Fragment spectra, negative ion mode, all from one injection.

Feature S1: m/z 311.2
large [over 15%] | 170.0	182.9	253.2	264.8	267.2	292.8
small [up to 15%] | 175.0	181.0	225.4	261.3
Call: Best ion formula, uncertain: C17H27O3S-. The call may need more than this one scan. Retention time: 403 s. Collision energy 35.

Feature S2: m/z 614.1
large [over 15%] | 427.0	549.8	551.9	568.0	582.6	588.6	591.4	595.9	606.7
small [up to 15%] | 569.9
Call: Best ion formula, uncertain: C20H30N4O16P-. What was isolated is the M+1 isotope of that ion. The spectrum may be mixed. Retention time: 1443 s. Collision energy 35.

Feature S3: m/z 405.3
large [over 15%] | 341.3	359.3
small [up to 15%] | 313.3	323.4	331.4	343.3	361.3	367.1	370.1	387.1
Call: Best ion formula, uncertain: C21H41O5S-. The call may need more than this one scan. Retention time: 2940 s. Collision energy 35.

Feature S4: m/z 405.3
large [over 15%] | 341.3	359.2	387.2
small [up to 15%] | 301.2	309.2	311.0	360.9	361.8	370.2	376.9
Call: Best ion formula, uncertain: C21H41O5S-. The call may need more than this one scan. Retention time: 3023 s. Collision energy 35.

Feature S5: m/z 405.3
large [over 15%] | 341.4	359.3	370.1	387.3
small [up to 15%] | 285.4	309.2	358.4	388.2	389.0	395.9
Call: Best ion formula, uncertain: C21H41O5S-. The call may need more than this one scan. Retention time: 3094 s. Collision energy 35.

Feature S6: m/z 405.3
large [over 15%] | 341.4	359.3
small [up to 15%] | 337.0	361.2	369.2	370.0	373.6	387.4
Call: Best ion formula, uncertain: C21H41O5S-. The call may need more than this one scan. Estimated probability 0.70. Retention time: 3130 s. Collision energy 35.

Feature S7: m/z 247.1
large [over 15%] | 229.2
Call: Composition C12H23O3S-; not identified further. This scan alone may not settle the call. Retention time: 3283 s. Collision energy 35.

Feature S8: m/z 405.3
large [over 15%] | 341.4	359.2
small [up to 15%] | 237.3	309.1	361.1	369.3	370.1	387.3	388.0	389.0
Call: Best ion formula, uncertain: C21H41O5S-. The call may need more than this one scan. Retention time: 3351 s. Collision energy 35.

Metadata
Mass spectrometer: LTQ-FT (Thermo Fisher Scientific)
This injection: a blank or control run
Title: LC-MS analysis of parsley
Repository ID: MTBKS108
